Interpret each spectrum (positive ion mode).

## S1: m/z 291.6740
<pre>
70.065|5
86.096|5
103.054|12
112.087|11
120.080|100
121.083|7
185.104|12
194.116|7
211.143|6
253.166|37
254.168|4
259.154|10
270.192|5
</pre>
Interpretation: By mass alone: 86.096 C5H12N+, 70.065 C4H8N+. No formula scored well. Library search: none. Retention 3.6 min.

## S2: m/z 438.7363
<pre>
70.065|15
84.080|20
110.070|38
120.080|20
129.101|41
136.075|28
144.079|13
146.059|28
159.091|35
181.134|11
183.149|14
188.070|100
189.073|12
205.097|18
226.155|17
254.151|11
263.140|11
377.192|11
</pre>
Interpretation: By mass alone: 159.091 C10H11N2+, 84.080 C5H10N+, 70.065 C4H8N+. Commonly read as 159.091 (tryptophan immonium), 84.080 (lysine or pipecolate immonium), 70.065 (proline immonium), though other structures fit. No formula scored well. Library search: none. Retention 3.6 min.

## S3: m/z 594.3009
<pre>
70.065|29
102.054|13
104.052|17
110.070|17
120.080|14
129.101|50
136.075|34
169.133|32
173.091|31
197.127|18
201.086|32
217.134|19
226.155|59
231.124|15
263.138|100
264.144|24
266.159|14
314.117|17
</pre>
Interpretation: By mass alone: 102.054 C4H8NO2+, 70.065 C4H8N+. Commonly read as 70.065 (proline immonium), though other structures fit. No formula scored well. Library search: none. Retention 3.6 min.

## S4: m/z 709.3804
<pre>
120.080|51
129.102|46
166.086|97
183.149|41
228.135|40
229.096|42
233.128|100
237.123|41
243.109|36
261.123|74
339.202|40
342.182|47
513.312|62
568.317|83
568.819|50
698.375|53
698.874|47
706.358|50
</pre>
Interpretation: No formula scored well. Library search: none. Retention 3.6 min.

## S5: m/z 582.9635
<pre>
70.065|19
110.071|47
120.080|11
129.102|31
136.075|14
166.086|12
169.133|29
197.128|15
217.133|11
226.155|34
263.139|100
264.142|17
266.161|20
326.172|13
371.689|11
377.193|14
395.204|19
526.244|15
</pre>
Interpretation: By mass alone: 70.065 C4H8N+. Commonly read as 70.065 (proline immonium), though other structures fit. No formula scored well. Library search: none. Retention 3.6 min.

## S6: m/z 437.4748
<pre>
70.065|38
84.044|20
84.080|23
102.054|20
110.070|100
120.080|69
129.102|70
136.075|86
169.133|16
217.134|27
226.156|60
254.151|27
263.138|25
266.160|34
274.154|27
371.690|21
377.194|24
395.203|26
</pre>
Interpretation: By mass alone: 120.080 C8H10N+, 102.054 C4H8NO2+, 84.080 C5H10N+, 84.044 C4H6NO+, 70.065 C4H8N+. Commonly read as 120.080 (phenylalanine immonium), 84.080 (lysine or pipecolate immonium), 84.044 (glutamate or glutamine fragment), though other structures fit. No formula scored well. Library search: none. Retention 3.6 min.

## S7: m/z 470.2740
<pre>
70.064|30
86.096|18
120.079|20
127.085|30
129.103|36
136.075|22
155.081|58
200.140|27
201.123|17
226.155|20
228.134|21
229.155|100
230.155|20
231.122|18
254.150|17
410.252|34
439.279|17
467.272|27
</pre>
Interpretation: Mass differences fit C2H4O2 to 410.252. By mass alone: 86.096 C5H12N+, 70.064 C4H8N+. Commonly read as 86.096 (leucine or isoleucine immonium), 70.064 (proline immonium), though other structures fit. No formula scored well. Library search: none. Retention 3.6 min.

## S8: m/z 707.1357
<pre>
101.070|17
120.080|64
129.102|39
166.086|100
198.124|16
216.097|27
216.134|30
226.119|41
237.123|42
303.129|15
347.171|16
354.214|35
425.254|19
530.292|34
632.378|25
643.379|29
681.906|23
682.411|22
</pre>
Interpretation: By mass alone: 120.080 C8H10N+, 101.070 C4H9N2O+. Commonly read as 120.080 (phenylalanine immonium), though other structures fit. No formula scored well. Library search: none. Retention 3.6 min.

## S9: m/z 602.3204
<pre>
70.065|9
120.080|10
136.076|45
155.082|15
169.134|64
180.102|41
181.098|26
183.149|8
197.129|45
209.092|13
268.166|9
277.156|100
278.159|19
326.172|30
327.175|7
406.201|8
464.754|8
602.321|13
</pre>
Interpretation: Likely formula C30H43N5O8 ([M+H]+, ion C30H44N5O8+). A better scan would help confirm this. Retention 3.7 min.
Structure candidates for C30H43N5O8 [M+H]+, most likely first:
- COC(=O)C(Cc1ccccc1)NC(=O)C1CCCN1C(=O)C(CCC(=O)O)NC(=O)C(NC(=O)C1CCCN1)C(C)C (in silico) 18%
- other 82%
Assigned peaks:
- m/z 70.065 C4H8N+
- m/z 120.080 C8H10N+
- m/z 136.076 C8H10NO+
- m/z 155.082 C7H11N2O2+
- m/z 169.134 C9H17N2O+
- m/z 180.102 C10H14NO2+
- m/z 183.149 C10H19N2O+
- m/z 197.129 C10H17N2O2+
- m/z 209.092 C10H13N2O3+
- m/z 277.156 C15H21N2O3+
- m/z 406.201 C25H28NO4+
- m/z 602.321 C30H44N5O8+ (precursor)

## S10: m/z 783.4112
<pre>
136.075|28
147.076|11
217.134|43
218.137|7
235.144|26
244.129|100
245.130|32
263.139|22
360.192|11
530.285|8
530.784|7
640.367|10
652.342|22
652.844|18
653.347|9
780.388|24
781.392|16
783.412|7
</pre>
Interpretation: By mass alone: 147.076 C5H11N2O3+. No formula scored well. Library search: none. Retention 3.7 min.

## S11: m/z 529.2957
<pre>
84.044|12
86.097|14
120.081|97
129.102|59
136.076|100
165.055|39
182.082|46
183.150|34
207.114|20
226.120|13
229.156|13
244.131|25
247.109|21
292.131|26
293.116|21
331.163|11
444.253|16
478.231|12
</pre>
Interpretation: By mass alone: 120.081 C8H10N+, 86.097 C5H12N+, 84.044 C4H6NO+. Commonly read as 120.081 (phenylalanine immonium), though other structures fit. No formula scored well. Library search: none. Retention 3.7 min.

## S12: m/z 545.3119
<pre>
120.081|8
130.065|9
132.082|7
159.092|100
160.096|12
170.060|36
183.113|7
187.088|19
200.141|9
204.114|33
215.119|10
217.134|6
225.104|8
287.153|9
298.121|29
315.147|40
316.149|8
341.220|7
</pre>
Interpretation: Ion formula probably C27H41N6O6+. A better scan would help confirm this. Retention 3.7 min.
Structure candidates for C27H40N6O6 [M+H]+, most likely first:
- CC(C)CC(NC(=O)C(NC(=O)C(CCC(N)=O)NC(=O)C(N)Cc1c[nH]c2ccccc12)C(C)C)C(=O)O (in silico) 8%
- CCC(C)C(NC(=O)C(NC(=O)C(CCC(N)=O)NC(=O)C(N)Cc1c[nH]c2ccccc12)C(C)C)C(=O)O (in silico) 4%
- other 88%
Assigned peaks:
- m/z 120.081 C8H10N+
- m/z 130.065 C9H8N+
- m/z 132.082 C9H10N+
- m/z 159.092 C10H11N2+
- m/z 170.060 C11H8NO+
- m/z 183.113 C9H15N2O2+
- m/z 215.119 C13H15N2O+
- m/z 217.134 C13H17N2O+
- m/z 225.104 C14H13N2O+
- m/z 287.153 C20H19N2+
- m/z 315.147 C18H21NO4+•

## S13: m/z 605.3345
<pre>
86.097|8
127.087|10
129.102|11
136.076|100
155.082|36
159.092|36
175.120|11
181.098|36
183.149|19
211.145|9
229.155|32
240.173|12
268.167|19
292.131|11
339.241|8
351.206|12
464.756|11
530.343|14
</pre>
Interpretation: By mass alone: 127.087 C6H11N2O+, 86.097 C5H12N+. No formula scored well. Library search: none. Retention 3.7 min.

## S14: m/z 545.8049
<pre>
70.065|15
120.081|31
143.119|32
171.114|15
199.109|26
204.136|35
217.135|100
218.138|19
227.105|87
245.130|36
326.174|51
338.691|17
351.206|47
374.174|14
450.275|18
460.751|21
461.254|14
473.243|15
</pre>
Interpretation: By mass alone: 143.119 C7H15N2O+, 120.081 C8H10N+, 70.065 C4H8N+. Commonly read as 120.081 (phenylalanine immonium), 70.065 (proline immonium), though other structures fit. No formula scored well. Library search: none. Retention 3.7 min.

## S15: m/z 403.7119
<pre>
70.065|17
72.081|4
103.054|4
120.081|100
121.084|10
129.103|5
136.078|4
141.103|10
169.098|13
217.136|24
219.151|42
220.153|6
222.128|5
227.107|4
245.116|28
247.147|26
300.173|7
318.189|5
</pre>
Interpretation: By mass alone: 141.103 C7H13N2O+, 120.081 C8H10N+, 70.065 C4H8N+. Commonly read as 120.081 (phenylalanine immonium), 70.065 (proline immonium), though other structures fit. No formula scored well. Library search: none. Retention 3.7 min.

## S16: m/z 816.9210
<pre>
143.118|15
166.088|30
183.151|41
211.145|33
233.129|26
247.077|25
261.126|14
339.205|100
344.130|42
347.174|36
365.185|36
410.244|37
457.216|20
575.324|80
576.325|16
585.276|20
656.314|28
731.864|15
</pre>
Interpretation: By mass alone: 143.118 C7H15N2O+. No formula scored well. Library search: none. Retention 3.7 min.

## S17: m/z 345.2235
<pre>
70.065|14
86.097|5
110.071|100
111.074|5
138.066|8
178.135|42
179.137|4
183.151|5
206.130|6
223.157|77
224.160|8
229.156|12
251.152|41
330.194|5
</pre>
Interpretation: Likely magnesium adduct ion: MgC13H34N2O5Na+. Retention 3.7 min.

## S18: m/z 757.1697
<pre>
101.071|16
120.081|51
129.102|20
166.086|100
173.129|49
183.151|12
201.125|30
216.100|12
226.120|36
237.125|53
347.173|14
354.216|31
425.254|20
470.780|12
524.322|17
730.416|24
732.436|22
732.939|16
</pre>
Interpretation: By mass alone: 120.081 C8H10N+, 101.071 C4H9N2O+. Commonly read as 120.081 (phenylalanine immonium), though other structures fit. No formula scored well. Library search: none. Retention 3.7 min.

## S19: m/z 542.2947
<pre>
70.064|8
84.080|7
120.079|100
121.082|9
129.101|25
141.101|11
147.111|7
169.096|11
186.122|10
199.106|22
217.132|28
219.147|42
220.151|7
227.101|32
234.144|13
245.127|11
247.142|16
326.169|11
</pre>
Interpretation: By mass alone: 84.080 C5H10N+, 70.064 C4H8N+. No formula scored well. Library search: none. Retention 3.8 min.

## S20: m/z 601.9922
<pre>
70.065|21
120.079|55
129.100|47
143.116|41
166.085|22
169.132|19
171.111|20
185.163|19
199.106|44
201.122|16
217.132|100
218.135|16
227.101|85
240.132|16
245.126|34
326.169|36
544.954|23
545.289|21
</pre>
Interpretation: By mass alone: 70.065 C4H8N+. Commonly read as 70.065 (proline immonium), though other structures fit. No formula scored well. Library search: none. Retention 3.8 min.

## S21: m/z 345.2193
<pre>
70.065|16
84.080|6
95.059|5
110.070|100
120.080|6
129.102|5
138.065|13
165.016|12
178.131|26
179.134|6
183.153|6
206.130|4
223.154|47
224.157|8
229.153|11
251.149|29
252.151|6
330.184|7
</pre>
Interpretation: Likely magnesium adduct ion: MgC13H34N2O5Na+. Retention 3.8 min.

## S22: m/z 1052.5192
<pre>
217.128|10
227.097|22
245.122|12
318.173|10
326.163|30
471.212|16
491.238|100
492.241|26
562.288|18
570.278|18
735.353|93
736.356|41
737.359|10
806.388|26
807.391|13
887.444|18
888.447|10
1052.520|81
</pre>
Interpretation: Ion formula probably C52H87KNO14S2+. Another ion of the same compound would help confirm this. Retention 4.4 min.
Assigned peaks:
- m/z 227.097 C11H17NO2S+•
- m/z 318.173 C15H28NO4S+
- m/z 326.163 C13H28NO6S+
- m/z 1052.520 C52H87KNO14S2+ (precursor)

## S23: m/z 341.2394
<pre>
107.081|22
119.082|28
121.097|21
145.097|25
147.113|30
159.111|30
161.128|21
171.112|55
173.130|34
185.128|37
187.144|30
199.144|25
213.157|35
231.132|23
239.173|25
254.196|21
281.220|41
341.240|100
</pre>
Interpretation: Mass differences fit C2H4O2 to 281.220. No formula scored well. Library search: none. Retention 4.8 min.

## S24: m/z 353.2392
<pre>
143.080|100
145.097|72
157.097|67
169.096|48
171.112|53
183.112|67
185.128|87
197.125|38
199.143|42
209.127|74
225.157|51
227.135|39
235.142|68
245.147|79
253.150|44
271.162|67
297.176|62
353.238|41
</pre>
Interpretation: Mass differences fit C4H8 to 297.176. Formula candidates: C14H33N4O6+, score 0.56. Top candidate: [M+H]+ of C14H32N4O6. Under C14H33N4O6+: assigned ions: 297.176 C10H25N4O6+, 271.162 C8H23N4O6+, 253.150 C8H21N4O5+, 245.147 C11H21N2O4+, 235.142 C13H19N2O2+, 227.135 C6H19N4O5+, 209.127 C11H17N2O2+, 197.125 C5H17N4O4+, 185.128 C9H17N2O2+, 183.112 C9H15N2O2+, 171.112 C8H15N2O2+, 169.096 C8H13N2O2+, 157.097 C7H13N2O2+, 145.097 C6H13N2O2+, 143.080 C6H11N2O2+. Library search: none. Retention 4.9 min.

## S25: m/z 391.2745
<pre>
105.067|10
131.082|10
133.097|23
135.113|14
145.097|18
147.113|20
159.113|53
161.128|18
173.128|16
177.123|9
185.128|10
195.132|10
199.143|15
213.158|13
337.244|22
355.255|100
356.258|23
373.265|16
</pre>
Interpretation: Mass differences fit H2O to 373.265, 2 H2O to 355.255, 3 H2O to 337.244. No formula scored well. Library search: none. Retention 4.9 min.

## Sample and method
Organism or sample type: Mus musculus
Acquired on: impact
Method: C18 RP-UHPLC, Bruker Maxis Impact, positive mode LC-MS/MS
Tags: GNPS, Metabolomics, mus musculus
Repository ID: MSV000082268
